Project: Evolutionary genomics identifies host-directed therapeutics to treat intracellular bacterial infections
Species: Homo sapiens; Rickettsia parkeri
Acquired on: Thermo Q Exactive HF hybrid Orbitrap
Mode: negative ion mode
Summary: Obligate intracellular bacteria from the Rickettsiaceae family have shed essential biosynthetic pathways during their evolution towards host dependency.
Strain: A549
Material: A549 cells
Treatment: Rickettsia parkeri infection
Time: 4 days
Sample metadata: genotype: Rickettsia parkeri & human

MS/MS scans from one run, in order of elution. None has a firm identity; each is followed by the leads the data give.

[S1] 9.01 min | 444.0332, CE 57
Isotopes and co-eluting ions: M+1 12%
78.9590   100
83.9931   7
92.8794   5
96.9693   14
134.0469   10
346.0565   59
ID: Likely formula C10H17N5O11P2 ([M-H]-, ion C10H16N5O11P2-). Confidence 0.72.
Chance of each structure for C10H17N5O11P2 [M-H]-: 0.12 Nc1ncnc2c1NC(O)N2C1OC(COP(=O)(O)OP(=O)(O)O)C(O)C1O | 0.09 NC1=NC(OP(=O)(O)O)c2ncn(C3OC(COP(=O)(O)O)C(O)C3O)c2N1 (in silico) | 0.08 N=C1Nc2c(ncn2C2OC(COP(=O)(O)OP(=O)(O)O)C(O)C2O)C(O)N1 | 0.71 not listed
Peak assignments: 346.0565 C10H13N5O7P- | 134.0469 C5H4N5- | 96.9693 H2O4P- | 78.9590 O3P-

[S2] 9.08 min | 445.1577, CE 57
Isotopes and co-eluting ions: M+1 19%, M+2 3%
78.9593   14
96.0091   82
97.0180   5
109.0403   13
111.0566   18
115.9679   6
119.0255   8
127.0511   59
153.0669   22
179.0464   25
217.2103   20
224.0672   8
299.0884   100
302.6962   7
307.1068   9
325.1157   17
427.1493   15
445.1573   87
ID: Reads as metal adduct ion. Confidence 0.53.

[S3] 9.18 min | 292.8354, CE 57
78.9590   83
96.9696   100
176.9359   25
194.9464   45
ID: Reads as inorganic or metal-containing ion. Confidence 0.65. The spectrum may be mixed.

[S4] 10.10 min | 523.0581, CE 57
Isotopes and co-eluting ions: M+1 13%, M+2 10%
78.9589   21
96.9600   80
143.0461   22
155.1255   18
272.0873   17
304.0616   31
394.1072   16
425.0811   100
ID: Mass differences fit H3PO4 to 425.0811. No formula scored well. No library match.
